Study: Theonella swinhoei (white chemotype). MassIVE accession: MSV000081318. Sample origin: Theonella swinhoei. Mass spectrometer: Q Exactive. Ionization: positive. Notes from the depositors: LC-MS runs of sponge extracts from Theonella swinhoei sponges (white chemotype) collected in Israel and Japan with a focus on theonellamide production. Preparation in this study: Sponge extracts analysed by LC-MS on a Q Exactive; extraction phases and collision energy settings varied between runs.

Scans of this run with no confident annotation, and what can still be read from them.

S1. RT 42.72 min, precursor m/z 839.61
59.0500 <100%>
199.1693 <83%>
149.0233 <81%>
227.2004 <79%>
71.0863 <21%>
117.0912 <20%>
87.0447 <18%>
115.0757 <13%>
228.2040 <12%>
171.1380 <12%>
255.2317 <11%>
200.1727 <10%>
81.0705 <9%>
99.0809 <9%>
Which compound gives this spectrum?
Low-mass fragments fit 117.0912 C6H13O2+, 115.0757 C6H11O2+, 99.0809 C6H11O+, 87.0447 C4H7O2+, 81.0705 C6H9+, 71.0863 C5H11+, 59.0500 C3H7O+.

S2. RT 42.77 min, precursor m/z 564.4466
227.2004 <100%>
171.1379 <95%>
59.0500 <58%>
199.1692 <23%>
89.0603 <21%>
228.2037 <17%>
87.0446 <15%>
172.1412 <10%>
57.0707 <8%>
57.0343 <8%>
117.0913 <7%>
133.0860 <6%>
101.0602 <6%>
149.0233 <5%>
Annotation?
Low-mass fragments fit 117.0913 C6H13O2+, 101.0602 C5H9O2+, 89.0603 C4H9O2+, 87.0446 C4H7O2+, 59.0500 C3H7O+, 57.0707 C4H9+, 57.0343 C3H5O+. Often a marker: 89.0603 (polyethylene glycol unit); isomers are possible.

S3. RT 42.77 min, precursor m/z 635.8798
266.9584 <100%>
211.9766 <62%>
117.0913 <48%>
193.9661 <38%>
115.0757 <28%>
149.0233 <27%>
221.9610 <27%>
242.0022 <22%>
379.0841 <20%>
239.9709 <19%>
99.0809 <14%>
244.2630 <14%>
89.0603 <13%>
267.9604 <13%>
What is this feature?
Low-mass fragments fit 117.0913 C6H13O2+, 115.0757 C6H11O2+, 99.0809 C6H11O+, 89.0603 C4H9O2+.

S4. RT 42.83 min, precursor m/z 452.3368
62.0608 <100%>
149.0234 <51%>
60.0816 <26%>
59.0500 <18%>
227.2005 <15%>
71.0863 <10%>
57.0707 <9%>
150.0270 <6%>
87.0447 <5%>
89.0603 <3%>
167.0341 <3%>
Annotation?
Low-mass fragments fit 71.0863 C5H11+, 62.0608 C2H8NO+, 60.0816 C3H10N+, 59.0500 C3H7O+, 57.0707 C4H9+.

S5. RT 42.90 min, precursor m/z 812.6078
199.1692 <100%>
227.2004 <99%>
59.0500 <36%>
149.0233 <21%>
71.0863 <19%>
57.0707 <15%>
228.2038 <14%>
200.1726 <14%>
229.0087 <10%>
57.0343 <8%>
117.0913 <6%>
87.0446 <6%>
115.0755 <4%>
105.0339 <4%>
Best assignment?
Low-mass fragments fit 117.0913 C6H13O2+, 87.0446 C4H7O2+, 71.0863 C5H11+, 59.0500 C3H7O+, 57.0707 C4H9+, 57.0343 C3H5O+.

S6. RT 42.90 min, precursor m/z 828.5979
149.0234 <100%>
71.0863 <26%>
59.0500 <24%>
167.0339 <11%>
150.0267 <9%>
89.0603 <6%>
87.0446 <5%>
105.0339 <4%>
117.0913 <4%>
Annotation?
Low-mass fragments fit 89.0603 C4H9O2+, 71.0863 C5H11+, 59.0500 C3H7O+.

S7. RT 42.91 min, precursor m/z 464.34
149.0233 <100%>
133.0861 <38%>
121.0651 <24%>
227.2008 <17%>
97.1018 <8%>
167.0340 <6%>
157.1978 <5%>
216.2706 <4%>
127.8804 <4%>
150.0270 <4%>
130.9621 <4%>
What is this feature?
Low-mass fragments fit 121.0651 C8H9O+, 97.1018 C7H13+.

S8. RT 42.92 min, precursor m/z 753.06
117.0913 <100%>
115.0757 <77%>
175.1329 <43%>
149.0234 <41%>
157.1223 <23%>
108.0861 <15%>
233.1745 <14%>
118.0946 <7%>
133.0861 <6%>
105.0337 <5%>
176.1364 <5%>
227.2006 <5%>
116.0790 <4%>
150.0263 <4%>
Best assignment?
Low-mass fragments fit 117.0913 C6H13O2+, 115.0757 C6H11O2+.

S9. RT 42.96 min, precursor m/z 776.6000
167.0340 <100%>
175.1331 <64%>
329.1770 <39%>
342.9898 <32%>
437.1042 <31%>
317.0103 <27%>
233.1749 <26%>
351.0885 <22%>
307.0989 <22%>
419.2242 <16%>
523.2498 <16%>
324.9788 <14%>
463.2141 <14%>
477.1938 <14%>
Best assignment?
No confident match or formula.

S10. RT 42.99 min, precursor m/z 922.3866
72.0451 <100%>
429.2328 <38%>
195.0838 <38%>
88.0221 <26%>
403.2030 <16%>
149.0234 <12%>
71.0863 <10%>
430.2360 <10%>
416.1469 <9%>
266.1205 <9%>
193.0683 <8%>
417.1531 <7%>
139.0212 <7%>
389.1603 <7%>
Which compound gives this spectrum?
Low-mass fragments fit 72.0451 C3H6NO+, 71.0863 C5H11+.

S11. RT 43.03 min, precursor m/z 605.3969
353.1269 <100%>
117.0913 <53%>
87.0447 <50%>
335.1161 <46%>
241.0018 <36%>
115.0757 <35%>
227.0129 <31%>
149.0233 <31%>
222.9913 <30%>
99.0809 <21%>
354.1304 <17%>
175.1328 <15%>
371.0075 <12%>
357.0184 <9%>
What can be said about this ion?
Low-mass fragments fit 117.0913 C6H13O2+, 115.0757 C6H11O2+, 99.0809 C6H11O+, 87.0447 C4H7O2+.

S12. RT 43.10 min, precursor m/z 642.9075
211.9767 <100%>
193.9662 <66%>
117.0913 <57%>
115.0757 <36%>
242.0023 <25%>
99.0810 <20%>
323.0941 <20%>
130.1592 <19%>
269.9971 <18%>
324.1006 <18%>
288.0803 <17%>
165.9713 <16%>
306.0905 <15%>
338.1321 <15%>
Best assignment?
Low-mass fragments fit 130.1592 C8H20N+, 117.0913 C6H13O2+, 115.0757 C6H11O2+, 99.0810 C6H11O+.

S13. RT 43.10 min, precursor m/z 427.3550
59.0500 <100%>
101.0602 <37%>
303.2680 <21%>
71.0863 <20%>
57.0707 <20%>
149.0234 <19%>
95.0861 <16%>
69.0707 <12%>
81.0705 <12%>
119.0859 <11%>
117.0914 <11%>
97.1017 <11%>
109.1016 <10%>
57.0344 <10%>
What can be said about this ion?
Low-mass fragments fit 119.0859 C9H11+, 117.0914 C6H13O2+, 109.1016 C8H13+, 101.0602 C5H9O2+, 97.1017 C7H13+, 95.0861 C7H11+, 81.0705 C6H9+, 71.0863 C5H11+, 69.0707 C5H9+, 59.0500 C3H7O+, 57.0707 C4H9+, 57.0344 C3H5O+.

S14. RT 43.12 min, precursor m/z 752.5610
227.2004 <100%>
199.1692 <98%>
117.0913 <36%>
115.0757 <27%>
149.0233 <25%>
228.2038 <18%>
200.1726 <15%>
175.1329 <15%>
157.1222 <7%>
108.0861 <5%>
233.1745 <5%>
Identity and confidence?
Low-mass fragments fit 117.0913 C6H13O2+, 115.0757 C6H11O2+.

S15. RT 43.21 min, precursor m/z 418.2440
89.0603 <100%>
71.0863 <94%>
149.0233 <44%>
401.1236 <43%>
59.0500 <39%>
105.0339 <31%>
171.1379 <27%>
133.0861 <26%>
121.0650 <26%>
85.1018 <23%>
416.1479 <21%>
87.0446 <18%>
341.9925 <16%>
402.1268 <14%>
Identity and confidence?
Low-mass fragments fit 121.0650 C8H9O+, 89.0603 C4H9O2+, 87.0446 C4H7O2+, 85.1018 C6H13+, 71.0863 C5H11+, 59.0500 C3H7O+. Often a marker: 89.0603 (polyethylene glycol unit); isomers are possible.

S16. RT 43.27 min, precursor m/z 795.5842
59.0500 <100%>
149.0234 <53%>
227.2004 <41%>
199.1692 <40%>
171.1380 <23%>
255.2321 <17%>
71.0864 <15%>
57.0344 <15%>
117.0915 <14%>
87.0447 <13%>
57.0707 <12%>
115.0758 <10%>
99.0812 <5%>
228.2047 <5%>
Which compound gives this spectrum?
Low-mass fragments fit 117.0915 C6H13O2+, 115.0758 C6H11O2+, 99.0812 C6H11O+, 87.0447 C4H7O2+, 71.0864 C5H11+, 59.0500 C3H7O+, 57.0707 C4H9+, 57.0344 C3H5O+.

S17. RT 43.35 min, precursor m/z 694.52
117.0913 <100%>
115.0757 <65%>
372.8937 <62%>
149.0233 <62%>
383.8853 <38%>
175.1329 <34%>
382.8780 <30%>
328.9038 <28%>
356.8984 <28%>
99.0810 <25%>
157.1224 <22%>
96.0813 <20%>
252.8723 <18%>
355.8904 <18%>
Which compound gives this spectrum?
Low-mass fragments fit 117.0913 C6H13O2+, 115.0757 C6H11O2+, 99.0810 C6H11O+, 96.0813 C6H10N+.

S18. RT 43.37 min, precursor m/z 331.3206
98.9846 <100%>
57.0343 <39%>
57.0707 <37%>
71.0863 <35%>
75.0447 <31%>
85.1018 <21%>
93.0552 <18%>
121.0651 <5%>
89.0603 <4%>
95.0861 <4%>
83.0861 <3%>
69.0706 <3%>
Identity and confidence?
Low-mass fragments fit 121.0651 C8H9O+, 93.0552 C3H9O3+, 85.1018 C6H13+, 75.0447 C3H7O2+, 71.0863 C5H11+, 57.0707 C4H9+, 57.0343 C3H5O+.

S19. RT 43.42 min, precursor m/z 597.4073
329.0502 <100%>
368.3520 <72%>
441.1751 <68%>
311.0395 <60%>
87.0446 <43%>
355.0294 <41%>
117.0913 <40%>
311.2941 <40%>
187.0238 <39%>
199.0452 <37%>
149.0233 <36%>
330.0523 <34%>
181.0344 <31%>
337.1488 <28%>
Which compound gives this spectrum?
Low-mass fragments fit 117.0913 C6H13O2+, 87.0446 C4H7O2+.

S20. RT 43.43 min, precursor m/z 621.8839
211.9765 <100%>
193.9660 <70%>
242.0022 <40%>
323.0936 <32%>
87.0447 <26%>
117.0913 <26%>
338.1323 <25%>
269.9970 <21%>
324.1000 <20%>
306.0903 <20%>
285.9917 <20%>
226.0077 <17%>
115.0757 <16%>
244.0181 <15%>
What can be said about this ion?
Low-mass fragments fit 117.0913 C6H13O2+, 115.0757 C6H11O2+, 87.0447 C4H7O2+.

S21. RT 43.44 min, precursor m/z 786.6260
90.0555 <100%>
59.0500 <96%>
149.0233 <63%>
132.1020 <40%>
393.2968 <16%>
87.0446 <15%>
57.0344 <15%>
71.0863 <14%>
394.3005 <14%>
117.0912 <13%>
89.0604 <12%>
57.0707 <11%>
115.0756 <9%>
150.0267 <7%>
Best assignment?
Low-mass fragments fit 117.0912 C6H13O2+, 115.0756 C6H11O2+, 90.0555 C3H8NO2+, 89.0604 C4H9O2+, 87.0446 C4H7O2+, 71.0863 C5H11+, 59.0500 C3H7O+, 57.0707 C4H9+, 57.0344 C3H5O+.

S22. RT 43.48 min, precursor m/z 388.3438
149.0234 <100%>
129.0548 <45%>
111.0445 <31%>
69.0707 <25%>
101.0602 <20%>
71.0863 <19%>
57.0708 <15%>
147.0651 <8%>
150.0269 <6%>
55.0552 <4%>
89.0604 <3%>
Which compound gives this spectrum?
Low-mass fragments fit 111.0445 C6H7O2+, 101.0602 C5H9O2+, 71.0863 C5H11+, 69.0707 C5H9+, 57.0708 C4H9+.

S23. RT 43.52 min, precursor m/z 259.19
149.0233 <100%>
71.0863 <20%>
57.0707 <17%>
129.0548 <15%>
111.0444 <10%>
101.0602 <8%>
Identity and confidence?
Low-mass fragments fit 101.0602 C5H9O2+, 71.0863 C5H11+, 57.0707 C4H9+.

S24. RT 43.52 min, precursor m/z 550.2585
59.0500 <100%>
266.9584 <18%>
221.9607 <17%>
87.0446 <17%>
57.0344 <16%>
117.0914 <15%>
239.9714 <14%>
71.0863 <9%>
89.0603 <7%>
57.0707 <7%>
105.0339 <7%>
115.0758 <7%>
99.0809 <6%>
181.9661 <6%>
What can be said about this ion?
Low-mass fragments fit 117.0914 C6H13O2+, 115.0758 C6H11O2+, 99.0809 C6H11O+, 89.0603 C4H9O2+, 87.0446 C4H7O2+, 71.0863 C5H11+, 59.0500 C3H7O+, 57.0707 C4H9+, 57.0344 C3H5O+.

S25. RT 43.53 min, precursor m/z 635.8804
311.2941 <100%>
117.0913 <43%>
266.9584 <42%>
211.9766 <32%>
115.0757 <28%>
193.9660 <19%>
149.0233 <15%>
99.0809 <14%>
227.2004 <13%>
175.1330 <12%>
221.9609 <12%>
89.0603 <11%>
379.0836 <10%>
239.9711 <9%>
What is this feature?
Low-mass fragments fit 117.0913 C6H13O2+, 115.0757 C6H11O2+, 99.0809 C6H11O+, 89.0603 C4H9O2+.

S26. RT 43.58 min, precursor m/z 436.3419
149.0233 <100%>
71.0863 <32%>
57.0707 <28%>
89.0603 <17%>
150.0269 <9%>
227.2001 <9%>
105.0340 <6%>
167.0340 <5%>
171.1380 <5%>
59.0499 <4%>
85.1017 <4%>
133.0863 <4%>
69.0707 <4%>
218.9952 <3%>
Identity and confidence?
Low-mass fragments fit 89.0603 C4H9O2+, 71.0863 C5H11+, 57.0707 C4H9+. Often a marker: 89.0603 (polyethylene glycol unit); isomers are possible.

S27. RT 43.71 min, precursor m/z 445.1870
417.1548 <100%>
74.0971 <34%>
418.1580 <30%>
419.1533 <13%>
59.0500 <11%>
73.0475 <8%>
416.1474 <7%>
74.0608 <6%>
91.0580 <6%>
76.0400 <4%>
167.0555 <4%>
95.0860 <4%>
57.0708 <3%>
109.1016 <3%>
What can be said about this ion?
Low-mass fragments fit 74.0971 C4H12N+, 74.0608 C3H8NO+, 59.0500 C3H7O+.

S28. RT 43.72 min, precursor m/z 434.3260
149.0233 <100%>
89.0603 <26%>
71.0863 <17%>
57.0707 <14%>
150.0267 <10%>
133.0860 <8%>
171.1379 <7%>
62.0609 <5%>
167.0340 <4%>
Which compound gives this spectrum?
Low-mass fragments fit 89.0603 C4H9O2+, 71.0863 C5H11+, 62.0609 C2H8NO+, 57.0707 C4H9+. Often a marker: 89.0603 (polyethylene glycol unit); isomers are possible.

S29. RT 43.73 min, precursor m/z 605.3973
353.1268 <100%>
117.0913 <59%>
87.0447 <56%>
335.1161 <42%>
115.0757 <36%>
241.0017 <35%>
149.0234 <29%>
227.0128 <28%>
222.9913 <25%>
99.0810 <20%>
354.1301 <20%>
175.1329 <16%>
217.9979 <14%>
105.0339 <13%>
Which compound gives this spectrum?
Low-mass fragments fit 117.0913 C6H13O2+, 115.0757 C6H11O2+, 99.0810 C6H11O+, 87.0447 C4H7O2+.
